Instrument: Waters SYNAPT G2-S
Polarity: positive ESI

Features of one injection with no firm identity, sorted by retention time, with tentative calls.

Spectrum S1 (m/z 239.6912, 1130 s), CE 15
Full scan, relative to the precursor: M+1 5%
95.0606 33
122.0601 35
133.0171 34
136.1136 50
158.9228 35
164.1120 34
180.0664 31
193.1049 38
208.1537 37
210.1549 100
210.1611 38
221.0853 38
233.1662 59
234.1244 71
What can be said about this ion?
Unassigned.

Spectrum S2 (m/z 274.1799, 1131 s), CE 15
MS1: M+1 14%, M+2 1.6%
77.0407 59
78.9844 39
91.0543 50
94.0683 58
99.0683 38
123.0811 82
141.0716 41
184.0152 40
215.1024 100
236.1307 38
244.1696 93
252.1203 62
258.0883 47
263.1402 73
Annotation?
Losses from the precursor: CH2O to 244.1696. By mass alone: 91.0543 C7H7+. Often a marker: 91.0543 (benzyl or tropylium); isomers are possible.

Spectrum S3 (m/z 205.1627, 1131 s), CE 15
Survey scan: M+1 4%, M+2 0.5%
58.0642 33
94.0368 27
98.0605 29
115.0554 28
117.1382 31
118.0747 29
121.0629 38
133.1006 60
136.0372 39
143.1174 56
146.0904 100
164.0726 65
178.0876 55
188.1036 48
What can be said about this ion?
Losses from the precursor: C3H9N to 146.0904. By mass alone: 58.0642 C3H8N+.

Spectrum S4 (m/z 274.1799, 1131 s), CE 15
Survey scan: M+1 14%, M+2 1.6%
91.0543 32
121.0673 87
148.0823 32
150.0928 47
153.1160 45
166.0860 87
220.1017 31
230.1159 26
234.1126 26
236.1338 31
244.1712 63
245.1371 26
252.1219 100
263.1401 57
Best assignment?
Losses from the precursor: CH2O to 244.1712.

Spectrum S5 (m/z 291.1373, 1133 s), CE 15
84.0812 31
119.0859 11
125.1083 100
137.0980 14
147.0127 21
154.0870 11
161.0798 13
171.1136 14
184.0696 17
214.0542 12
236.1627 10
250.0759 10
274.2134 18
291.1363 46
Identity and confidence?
Ion formula probably C12H23N2O4S+. The call may need more than this one scan. The spectrum may be mixed.
Chance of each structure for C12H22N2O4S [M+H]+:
  9% CSCCC(NC=O)C(=O)NC(CC(C)C)C(=O)O
  3% CCC(C)C(NC(=O)C(CCSC)NC=O)C(=O)O (in silico)
  88% something else
Peaks:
  84.0812 C5H10N+
  119.0859 C9H11+
  125.1083 C7H13N2+
  154.0870 C8H12NO2+
  161.0798 C7H13O4+
  171.1136 C8H15N2O2+
  214.0542 C9H12NO3S+ loss of C3H11NO
  291.1363 precursor

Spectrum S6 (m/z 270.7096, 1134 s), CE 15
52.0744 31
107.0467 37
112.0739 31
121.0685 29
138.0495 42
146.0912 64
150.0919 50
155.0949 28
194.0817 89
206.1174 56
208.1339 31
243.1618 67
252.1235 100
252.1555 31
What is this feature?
Unknown.

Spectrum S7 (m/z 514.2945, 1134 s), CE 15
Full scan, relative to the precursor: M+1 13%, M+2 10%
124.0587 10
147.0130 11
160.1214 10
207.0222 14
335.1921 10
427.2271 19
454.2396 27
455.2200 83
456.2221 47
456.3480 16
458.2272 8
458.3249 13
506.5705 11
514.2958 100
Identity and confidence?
Losses from the precursor: C4H8 to 458.2272, C3H9N to 455.2200.

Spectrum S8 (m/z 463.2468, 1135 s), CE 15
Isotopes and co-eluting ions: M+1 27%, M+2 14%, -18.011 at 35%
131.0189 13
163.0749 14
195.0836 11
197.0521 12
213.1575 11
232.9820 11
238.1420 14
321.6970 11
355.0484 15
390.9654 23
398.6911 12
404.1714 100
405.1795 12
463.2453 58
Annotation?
Losses from the precursor: C3H9N to 404.1714.
